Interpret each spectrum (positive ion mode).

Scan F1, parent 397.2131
- 273.131 (55)
- 272.128 (1000) C16H18NO3+
- 126.091 (112) C7H12NO+
- 83.086 (80) C6H11+
- 55.055 (45) C4H7+
Annotation: Best ion formula, uncertain: C23H29N2O4+. Confidence 0.67. Retention time: 201 s.

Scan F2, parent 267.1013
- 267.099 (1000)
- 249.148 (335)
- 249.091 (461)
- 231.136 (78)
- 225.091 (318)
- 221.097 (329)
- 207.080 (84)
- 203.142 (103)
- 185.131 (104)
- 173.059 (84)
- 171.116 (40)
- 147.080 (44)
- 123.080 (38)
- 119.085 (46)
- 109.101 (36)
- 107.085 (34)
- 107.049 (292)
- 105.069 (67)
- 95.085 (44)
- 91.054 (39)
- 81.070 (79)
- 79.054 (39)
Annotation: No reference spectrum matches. No formula scored well. Mass differences fit H2O to 249.091, C2H2O to 225.091, CH2O2 to 221.097, C2H4O2 to 207.080. Low-mass fragments fit 119.085 C9H11+, 109.101 C8H13+, 107.049 C7H7O+, 95.085 C7H11+, 91.054 C7H7+, 81.070 C6H9+, 79.054 C6H7+. Retention time: 206 s.

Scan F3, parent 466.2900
- 466.294 (507) precursor
- 448.282 (72) C24H38N3O5+
- 402.276 (43) C23H36N3O3+
- 361.144 (75)
- 310.694 (49)
- 296.200 (114)
- 255.160 (118)
- 254.174 (68) C14H24NO3+
- 211.147 (145)
- 156.077 (1000) C6H10N3O2+
- 110.071 (682) C5H8N3+
- 95.086 (45) C7H11+
- 95.060 (42) C5H7N2+
- 86.060 (247) C4H8NO+
- 81.070 (58) C6H9+
Annotation: Best ion formula, uncertain: C24H40N3O6+. A better scan would help confirm this. Confidence 0.73. Retention time: 199 s.

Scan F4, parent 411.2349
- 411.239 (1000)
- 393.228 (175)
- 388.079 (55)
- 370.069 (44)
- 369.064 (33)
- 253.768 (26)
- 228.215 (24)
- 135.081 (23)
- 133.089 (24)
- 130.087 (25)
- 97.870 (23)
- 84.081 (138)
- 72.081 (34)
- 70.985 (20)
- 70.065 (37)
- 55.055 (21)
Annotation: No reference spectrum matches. No formula scored well. Low-mass fragments fit 135.081 C9H11O+, 130.087 C6H12NO2+, 84.081 C5H10N+, 72.081 C4H10N+, 70.065 C4H8N+, 55.055 C4H7+. Possible markers: 84.081 (lysine or pipecolate immonium), 70.065 (proline immonium). Retention time: 205 s.

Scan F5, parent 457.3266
- 311.221 (399) C18H31O4+
- 293.210 (1000) C18H29O3+
- 275.200 (222)
- 185.165 (59) C10H21N2O+
- 173.117 (72) C9H17O3+
- 165.127 (80) C11H17O+
- 163.112 (56) C11H15O+
- 155.107 (74) C9H15O2+
- 151.112 (135) C10H15O+
- 147.113 (217) C6H15N2O2+
- 139.112 (258) C9H15O+
- 130.086 (275) C6H12NO2+
- 128.070 (237) C6H10NO2+
- 119.086 (53) C9H11+
- 116.071 (47) C5H10NO2+
- 109.101 (148) C8H13+
- 99.081 (132) C6H11O+
- 95.086 (56) C7H11+
- 95.050 (50) C6H7O+
- 86.097 (259) C5H12N+
- 84.081 (467) C5H10N+
- 67.055 (47) C5H7+
Annotation: Best ion formula, uncertain: C24H45N2O6+. A better scan would help confirm this. Confidence 0.78. Retention time: 207 s.

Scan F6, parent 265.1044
- 265.105 (1000) precursor
- 247.169 (105)
- 247.133 (110)
- 247.077 (36)
- 195.065 (32) C10H11O4+
- 149.095 (38) C10H13O+
- 145.065 (32) C10H9O+
- 135.117 (31) C10H15+
- 135.081 (43) C9H11O+
- 131.086 (47) C10H11+
- 121.065 (48) C8H9O+
- 119.086 (97) C9H11+
- 109.101 (46) C8H13+
- 109.065 (35) C7H9O+
- 107.086 (52) C8H11+
- 99.044 (31) C5H7O2+
- 95.085 (35) C7H11+
- 83.049 (56) C5H7O+
- 81.070 (37) C6H9+
- 79.054 (34) C6H7+
- 69.070 (50) C5H9+
- 67.055 (46) C5H7+
Annotation: The ion is C12H18NaO5+. This ion alone may not settle the call. Confidence 0.92. Retention time: 197 s.

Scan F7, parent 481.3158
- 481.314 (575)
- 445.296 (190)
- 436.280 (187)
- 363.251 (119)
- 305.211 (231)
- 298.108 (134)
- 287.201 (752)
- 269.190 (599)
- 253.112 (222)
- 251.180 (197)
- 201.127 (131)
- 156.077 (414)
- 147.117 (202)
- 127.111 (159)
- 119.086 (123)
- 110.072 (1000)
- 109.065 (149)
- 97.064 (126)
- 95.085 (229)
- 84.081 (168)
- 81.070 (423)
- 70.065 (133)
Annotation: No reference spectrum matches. No formula scored well. Mass differences fit 2 H2O to 445.296. Low-mass fragments fit 156.077 C6H10N3O2+, 147.117 C11H15+, 119.086 C9H11+, 110.072 C5H8N3+, 109.065 C7H9O+, 95.085 C7H11+, 84.081 C5H10N+, 81.070 C6H9+, 70.065 C4H8N+. Possible markers: 110.072 (histidine immonium), 84.081 (lysine or pipecolate immonium). Retention time: 204 s.

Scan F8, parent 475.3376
- 475.338 (127) precursor
- 457.327 (64) C24H45N2O6+
- 343.223 (236) C17H31N2O5+
- 311.222 (473) C18H31O4+
- 294.213 (93)
- 293.211 (1000)
- 275.200 (145)
- 271.201 (399) C14H27N2O3+
- 223.133 (57) C13H19O3+
- 211.133 (178) C12H19O3+
- 193.122 (67) C12H17O2+
- 189.124 (265) C8H17N2O3+
- 173.117 (90) C9H17O3+
- 165.128 (80) C11H17O+
- 155.107 (107) C9H15O2+
- 147.113 (174) C6H15N2O2+
- 139.112 (110) C9H15O+
- 130.086 (548) C6H12NO2+
- 128.107 (97) C7H14NO+
- 128.071 (232) C6H10NO2+
- 84.081 (666) C5H10N+
- 71.086 (60) C5H11+
Annotation: Best ion formula, uncertain: C24H47N2O7+. Confidence 0.59. Retention time: 207 s.

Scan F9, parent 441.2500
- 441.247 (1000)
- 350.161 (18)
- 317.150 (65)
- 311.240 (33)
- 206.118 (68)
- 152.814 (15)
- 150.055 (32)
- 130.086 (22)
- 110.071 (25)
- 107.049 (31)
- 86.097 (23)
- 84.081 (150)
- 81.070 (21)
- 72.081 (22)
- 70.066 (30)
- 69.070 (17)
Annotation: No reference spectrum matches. Candidate ion formulas, none certain: C24H33N4O4+ (84% of fragment height). Low-mass fragments fit 110.071 C5H8N3+, 107.049 C7H7O+, 86.097 C5H12N+, 84.081 C5H10N+, 81.070 C6H9+, 72.081 C4H10N+, 70.066 C4H8N+, 69.070 C5H9+. Possible markers: 110.071 (histidine immonium), 86.097 (leucine or isoleucine immonium), 84.081 (lysine or pipecolate immonium). Retention time: 206 s.

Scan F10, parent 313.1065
- 313.106 (272) precursor
- 296.099 (76)
- 295.096 (1000) C18H15O4+
- 277.086 (296) C18H13O3+
- 267.101 (485) C17H15O3+
- 259.075 (41) C18H11O2+
- 253.086 (194) C16H13O3+
- 249.091 (322) C17H13O2+
- 231.080 (60) C17H11O+
- 225.091 (142) C15H13O2+
- 221.096 (169) C16H13O+
- 207.080 (56) C15H11O+
- 173.059 (42) C11H9O2+
- 107.049 (286) C7H7O+
Annotation: Likely formula C18H16O5 ([M+H]+, ion C18H17O5+). Confidence 0.89. Retention time: 206 s.

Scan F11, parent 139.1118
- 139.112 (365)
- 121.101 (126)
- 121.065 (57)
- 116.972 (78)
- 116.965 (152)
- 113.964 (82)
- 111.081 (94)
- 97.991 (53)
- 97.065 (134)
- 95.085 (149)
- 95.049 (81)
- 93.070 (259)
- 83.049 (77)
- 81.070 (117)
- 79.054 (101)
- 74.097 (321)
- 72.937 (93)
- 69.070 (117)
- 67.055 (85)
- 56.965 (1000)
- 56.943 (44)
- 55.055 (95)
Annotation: The ion is C9H15O+. Retention time: 201 s.

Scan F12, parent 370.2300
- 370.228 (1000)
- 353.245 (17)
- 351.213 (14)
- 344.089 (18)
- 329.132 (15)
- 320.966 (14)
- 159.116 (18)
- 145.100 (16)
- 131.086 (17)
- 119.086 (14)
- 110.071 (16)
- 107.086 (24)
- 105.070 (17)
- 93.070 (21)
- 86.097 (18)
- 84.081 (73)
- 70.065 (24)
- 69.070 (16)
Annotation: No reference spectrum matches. No formula scored well. Low-mass fragments fit 131.086 C10H11+, 119.086 C9H11+, 110.071 C5H8N3+, 107.086 C8H11+, 105.070 C8H9+, 93.070 C7H9+, 86.097 C5H12N+, 84.081 C5H10N+, 70.065 C4H8N+, 69.070 C5H9+. Possible markers: 110.071 (histidine immonium), 86.097 (leucine or isoleucine immonium), 84.081 (lysine or pipecolate immonium). Retention time: 207 s.

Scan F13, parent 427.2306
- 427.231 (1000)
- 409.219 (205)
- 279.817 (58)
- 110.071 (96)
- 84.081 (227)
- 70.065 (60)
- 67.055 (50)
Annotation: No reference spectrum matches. Candidate ion formulas, none certain: C18H31N6O6+ (76% of fragment height). Mass differences fit H2O to 409.219. Low-mass fragments fit 110.071 C5H8N3+, 84.081 C5H10N+, 70.065 C4H8N+. Possible markers: 110.071 (histidine immonium), 84.081 (lysine or pipecolate immonium), 70.065 (proline immonium). Retention time: 200 s.

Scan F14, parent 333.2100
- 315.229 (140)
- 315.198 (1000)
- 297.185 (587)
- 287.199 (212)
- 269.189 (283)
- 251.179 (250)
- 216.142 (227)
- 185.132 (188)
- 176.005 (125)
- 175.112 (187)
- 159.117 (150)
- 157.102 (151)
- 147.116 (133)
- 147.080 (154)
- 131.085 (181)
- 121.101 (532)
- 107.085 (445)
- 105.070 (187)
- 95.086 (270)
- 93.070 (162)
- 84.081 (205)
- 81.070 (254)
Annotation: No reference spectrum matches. No formula scored well. Low-mass fragments fit 159.117 C12H15+, 147.116 C11H15+, 131.085 C10H11+, 121.101 C9H13+, 107.085 C8H11+, 105.070 C8H9+, 95.086 C7H11+, 93.070 C7H9+, 84.081 C5H10N+, 81.070 C6H9+. Possible markers: 84.081 (lysine or pipecolate immonium). Retention time: 199 s.

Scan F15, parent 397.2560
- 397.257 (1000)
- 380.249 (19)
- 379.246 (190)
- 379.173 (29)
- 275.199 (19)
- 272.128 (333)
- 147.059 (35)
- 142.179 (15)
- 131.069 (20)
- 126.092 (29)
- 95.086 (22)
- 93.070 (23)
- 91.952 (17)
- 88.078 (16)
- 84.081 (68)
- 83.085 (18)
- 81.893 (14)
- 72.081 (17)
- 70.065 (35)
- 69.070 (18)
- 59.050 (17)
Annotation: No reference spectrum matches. No formula scored well. Mass differences fit H2O to 379.246. Low-mass fragments fit 126.092 C7H12NO+, 95.086 C7H11+, 93.070 C7H9+, 84.081 C5H10N+, 83.085 C6H11+, 72.081 C4H10N+, 70.065 C4H8N+, 69.070 C5H9+. Possible markers: 84.081 (lysine or pipecolate immonium). Retention time: 203 s.

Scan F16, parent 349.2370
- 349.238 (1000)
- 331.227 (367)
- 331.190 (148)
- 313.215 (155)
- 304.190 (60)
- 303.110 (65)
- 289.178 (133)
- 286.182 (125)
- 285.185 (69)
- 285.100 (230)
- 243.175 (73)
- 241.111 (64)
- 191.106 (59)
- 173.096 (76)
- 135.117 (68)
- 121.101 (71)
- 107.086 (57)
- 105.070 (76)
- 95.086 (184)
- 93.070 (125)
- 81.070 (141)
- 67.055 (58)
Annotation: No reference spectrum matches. No formula scored well. Mass differences fit H2O to 331.227, 2 H2O to 313.215. Low-mass fragments fit 135.117 C10H15+, 121.101 C9H13+, 107.086 C8H11+, 105.070 C8H9+, 95.086 C7H11+, 93.070 C7H9+, 81.070 C6H9+, 67.055 C5H7+. Retention time: 203 s.

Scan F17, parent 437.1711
- 421.149 (56)
- 420.144 (916) C24H22NO6+
- 379.100 (134)
- 378.098 (1000) C21H16NO6+
- 366.099 (70)
- 349.073 (125)
- 84.081 (65) C5H10N+
- 72.081 (676) C4H10N+
- 70.065 (107) C4H8N+
Annotation: Best ion formula, uncertain: C24H25N2O6+. Confidence 0.82. Retention time: 208 s.

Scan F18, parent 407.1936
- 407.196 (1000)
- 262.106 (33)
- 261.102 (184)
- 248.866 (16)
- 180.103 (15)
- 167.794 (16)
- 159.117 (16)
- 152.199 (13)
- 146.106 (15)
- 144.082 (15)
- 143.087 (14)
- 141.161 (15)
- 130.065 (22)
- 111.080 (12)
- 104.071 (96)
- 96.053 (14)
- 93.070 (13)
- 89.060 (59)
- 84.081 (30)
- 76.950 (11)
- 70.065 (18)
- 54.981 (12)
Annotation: The ion is C22H28N2NaO4+. This ion alone may not settle the call. Retention time: 204 s.

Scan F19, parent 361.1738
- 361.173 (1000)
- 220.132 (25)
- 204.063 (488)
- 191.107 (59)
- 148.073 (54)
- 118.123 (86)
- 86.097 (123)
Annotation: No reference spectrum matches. No formula scored well. Low-mass fragments fit 118.123 C6H16NO+, 86.097 C5H12N+. Possible markers: 86.097 (leucine or isoleucine immonium). Retention time: 207 s.

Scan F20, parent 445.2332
- 445.234 (205) precursor
- 268.173 (48)
- 267.170 (713) C14H23N2O3+
- 251.147 (49)
- 250.144 (1000) C14H20NO3+
- 249.160 (54) C14H21N2O2+
- 179.070 (163) C10H11O3+
- 137.060 (504) C8H9O2+
- 72.081 (547) C4H10N+
Annotation: Tentatively JBIR-94, COc1cc(CCC(=O)NCCCCNC(=O)CCc2ccc(O)c(OC)c2)ccc1O (C24H32N2O6, [M+H]+). Likely class: Phenols. Confidence 0.70. Retention time: 204 s.
Candidates for C24H32N2O6 [M+H]+, with the chance of each: JBIR-94, COc1cc(CCC(=O)NCCCCNC(=O)CCc2ccc(O)c(OC)c2)ccc1O (0.70) | none of these (0.30)

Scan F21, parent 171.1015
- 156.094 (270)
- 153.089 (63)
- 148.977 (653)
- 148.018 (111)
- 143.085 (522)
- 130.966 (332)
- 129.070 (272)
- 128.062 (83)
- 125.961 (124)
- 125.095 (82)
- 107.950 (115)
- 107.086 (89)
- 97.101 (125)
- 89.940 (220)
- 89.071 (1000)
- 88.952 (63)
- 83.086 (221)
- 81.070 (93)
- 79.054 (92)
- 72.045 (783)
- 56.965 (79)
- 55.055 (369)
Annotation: The ion is C9H15O3+. Much of the strong signal is not assigned to this ion. Retention time: 197 s.

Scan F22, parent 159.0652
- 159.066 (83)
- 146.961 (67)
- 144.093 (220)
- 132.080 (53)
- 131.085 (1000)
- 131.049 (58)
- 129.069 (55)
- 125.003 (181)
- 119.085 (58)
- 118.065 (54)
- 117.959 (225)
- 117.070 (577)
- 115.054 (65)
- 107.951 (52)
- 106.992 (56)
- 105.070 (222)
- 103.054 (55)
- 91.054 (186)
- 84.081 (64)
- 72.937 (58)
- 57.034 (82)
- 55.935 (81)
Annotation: Best ion formula, uncertain: C7H11O4+. A better scan would help confirm this. Retention time: 199 s.

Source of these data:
Organism: Mus musculus
Acquired on: Q Exactive
Sample metadata: extract: methanol-water (1:1); method: C18 reverse phase, positive mode, Q Exactive; latitude and longitude as deposited: 42.06 N, 87.67 W; material: stool; time: surgery; strain: C57BL/6N; sleep: ad libitum; treatment: MV
Study: ONR Primary - Stool
Keywords: sleep, GNPS, ONR, Stool, Metabolomics
